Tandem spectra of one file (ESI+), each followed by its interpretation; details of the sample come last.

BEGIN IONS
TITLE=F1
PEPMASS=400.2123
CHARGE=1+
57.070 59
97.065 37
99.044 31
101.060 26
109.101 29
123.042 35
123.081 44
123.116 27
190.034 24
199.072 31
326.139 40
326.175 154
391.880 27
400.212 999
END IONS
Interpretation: Ion formula probably C23H30NO5+. tR 6.1 min.

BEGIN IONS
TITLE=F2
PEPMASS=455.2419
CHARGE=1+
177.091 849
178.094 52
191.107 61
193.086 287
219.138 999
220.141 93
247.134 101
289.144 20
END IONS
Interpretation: Ion formula probably C27H35O6+. tR 6.7 min.

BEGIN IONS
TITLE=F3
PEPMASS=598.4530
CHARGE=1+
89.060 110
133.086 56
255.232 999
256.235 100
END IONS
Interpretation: [M+NH4]+ of C30H60O10; probably CCCCCCCCCCCCCC(=O)OCCOCCOCCOCCOCCOCCOCCOCCO or a near isomer. Class: Fatty Acyls. tR 6.8 min.
Candidates for C30H60O10 [M+NH4]+, with the chance of each: 0.74 CCCCCCCCCCCCCC(=O)OCCOCCOCCOCCOCCOCCOCCOCCO; 0.26 not listed

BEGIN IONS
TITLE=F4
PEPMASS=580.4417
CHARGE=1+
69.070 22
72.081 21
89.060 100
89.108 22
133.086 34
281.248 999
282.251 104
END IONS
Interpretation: C30H62NO9+; most likely C30H58O9 as [M+NH4]+. No structure assigned. tR 7.0 min.
Candidates for C30H58O9 [M+NH4]+, with the chance of each: 0.20 CCCCCCC=CCCCCCCCC(=O)OCCOCCOCCOCCOCCOCCOCCO (in silico); 0.80 not listed

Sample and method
Organism: Homo sapiens
Instrument: Q Exactive
Preparation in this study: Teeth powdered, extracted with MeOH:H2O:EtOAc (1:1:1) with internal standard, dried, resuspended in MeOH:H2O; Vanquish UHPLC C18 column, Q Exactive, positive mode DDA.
Material: tooth crown (enamel and dentin)
Treatment: peroxymonosulfate bleaching
Method: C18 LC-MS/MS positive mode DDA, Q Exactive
Title: phase 3 300 human teeth samples
